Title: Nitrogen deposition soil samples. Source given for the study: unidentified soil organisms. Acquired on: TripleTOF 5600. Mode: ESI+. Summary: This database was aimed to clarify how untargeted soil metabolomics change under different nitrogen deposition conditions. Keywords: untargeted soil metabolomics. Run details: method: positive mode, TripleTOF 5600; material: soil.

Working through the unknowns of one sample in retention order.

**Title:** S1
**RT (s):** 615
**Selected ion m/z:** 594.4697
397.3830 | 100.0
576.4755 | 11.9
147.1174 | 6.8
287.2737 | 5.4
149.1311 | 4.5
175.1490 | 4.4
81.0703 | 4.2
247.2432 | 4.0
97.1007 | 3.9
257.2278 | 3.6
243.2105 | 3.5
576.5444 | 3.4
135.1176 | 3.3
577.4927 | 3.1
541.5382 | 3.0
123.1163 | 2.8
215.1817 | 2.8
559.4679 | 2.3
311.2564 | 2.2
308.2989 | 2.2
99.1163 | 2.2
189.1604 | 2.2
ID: Tentatively Daucosterol, CCC(CCC(C)C1CCC2C3CC=C4CC(OC5OC(CO)C(O)C(O)C5O)CCC4(C)C3CCC12C)C(C)C or a related isomer (C35H60O6, [M+NH4]+).
Chance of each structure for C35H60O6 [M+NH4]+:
Daucosterol, CCC(CCC(C)C1CCC2C3CC=C4CC(OC5OC(CO)C(O)C(O)C5O)CCC4(C)C3CCC12C)C(C)C 57%
CCC(CCC(C)C1CCC2C3CC=C4CC(OC5C(O)C(O)OC(CO)C5O)CCC4(C)C3CCC12C)C(C)C 5%
CCC(CC(C)C)CC(C)C1CCC2C3CC=C4CCC(OC5OC(CO)C(O)C(O)C5O)CC4(C)C3CCC12C 5%
CCC(CCC(C)C1CCC2C3CC=C4C(OC5OC(CO)C(O)C(O)C5O)CCCC4(C)C3CCC12C)C(C)C 4%
none of these 29%
Peaks:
m/z 397.3830 C29H49+
m/z 287.2737 C21H35+
m/z 247.2432 C18H31+
m/z 175.1490 C13H19+
m/z 149.1311 C11H17+
m/z 147.1174 C11H15+
m/z 81.0703 C6H9+

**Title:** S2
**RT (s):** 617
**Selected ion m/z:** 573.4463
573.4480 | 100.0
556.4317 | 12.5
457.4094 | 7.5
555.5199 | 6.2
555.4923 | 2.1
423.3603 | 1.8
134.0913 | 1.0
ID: Ion formula probably C34H62NaO5+. Another ion of the same compound would help confirm this.

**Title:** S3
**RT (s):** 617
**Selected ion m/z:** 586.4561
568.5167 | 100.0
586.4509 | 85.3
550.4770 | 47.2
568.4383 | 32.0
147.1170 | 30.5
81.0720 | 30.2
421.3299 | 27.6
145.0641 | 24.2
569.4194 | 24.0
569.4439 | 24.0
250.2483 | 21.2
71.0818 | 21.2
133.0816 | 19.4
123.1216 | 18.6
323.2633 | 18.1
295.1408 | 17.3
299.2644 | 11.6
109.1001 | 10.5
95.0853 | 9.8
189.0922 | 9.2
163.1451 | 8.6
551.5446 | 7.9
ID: Mass differences fit HCl to 550.4770. Fragments with one fitting formula: 147.1170 C11H15+. Formula: undetermined. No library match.

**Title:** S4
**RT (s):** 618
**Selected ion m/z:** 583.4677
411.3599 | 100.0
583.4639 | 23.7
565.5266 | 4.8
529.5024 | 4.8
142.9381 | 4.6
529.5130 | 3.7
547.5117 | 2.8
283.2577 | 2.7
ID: Formula candidates: C33H63N2O6+ (score 0.08, explains 49%). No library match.

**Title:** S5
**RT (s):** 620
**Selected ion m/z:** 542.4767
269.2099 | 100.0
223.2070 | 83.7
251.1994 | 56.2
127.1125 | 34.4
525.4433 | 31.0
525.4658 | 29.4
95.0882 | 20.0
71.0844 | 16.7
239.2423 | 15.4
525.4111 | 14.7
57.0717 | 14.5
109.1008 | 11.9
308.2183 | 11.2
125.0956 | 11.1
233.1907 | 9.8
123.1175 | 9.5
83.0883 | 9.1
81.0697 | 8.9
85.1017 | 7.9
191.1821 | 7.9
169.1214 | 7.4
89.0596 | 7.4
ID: Ion formula probably C32H64NO5+.
Peaks:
m/z 269.2099 C16H29O3+
m/z 251.1994 C16H27O2+
m/z 233.1907 C16H25O+
m/z 223.2070 C15H27O+
m/z 169.1214 C10H17O2+
m/z 127.1125 C8H15O+
m/z 125.0956 C8H13O+
m/z 123.1175 C9H15+
m/z 109.1008 C8H13+
m/z 85.1017 C6H13+
m/z 81.0697 C6H9+
m/z 71.0844 C5H11+

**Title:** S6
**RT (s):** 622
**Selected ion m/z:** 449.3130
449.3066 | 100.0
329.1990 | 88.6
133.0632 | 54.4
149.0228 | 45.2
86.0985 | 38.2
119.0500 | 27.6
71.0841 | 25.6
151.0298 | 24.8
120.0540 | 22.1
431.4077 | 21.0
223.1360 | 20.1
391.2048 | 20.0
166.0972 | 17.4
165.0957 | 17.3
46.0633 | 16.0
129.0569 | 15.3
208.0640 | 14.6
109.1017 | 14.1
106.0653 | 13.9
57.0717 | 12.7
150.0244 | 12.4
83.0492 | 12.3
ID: Fragments with one fitting formula: 109.1017 C8H13+, 106.0653 C7H8N+, 71.0841 C5H11+. Formula: undetermined. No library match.

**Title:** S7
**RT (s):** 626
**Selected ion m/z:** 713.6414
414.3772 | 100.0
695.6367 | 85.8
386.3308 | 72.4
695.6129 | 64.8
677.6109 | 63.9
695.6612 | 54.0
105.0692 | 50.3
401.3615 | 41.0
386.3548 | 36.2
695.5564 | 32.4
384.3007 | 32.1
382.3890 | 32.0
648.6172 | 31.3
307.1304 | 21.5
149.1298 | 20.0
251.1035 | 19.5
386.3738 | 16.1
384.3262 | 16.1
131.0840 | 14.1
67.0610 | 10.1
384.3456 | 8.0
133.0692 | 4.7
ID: Ion formula probably C42H85N2O6+. Another ion of the same compound would help confirm this.

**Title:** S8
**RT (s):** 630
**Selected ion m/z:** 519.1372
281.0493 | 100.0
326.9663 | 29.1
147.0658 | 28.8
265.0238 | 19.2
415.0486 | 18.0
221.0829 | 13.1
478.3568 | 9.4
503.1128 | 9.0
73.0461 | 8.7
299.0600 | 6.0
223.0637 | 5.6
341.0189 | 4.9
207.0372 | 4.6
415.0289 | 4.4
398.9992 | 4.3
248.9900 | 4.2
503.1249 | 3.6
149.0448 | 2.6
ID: Likely siloxane background ion.
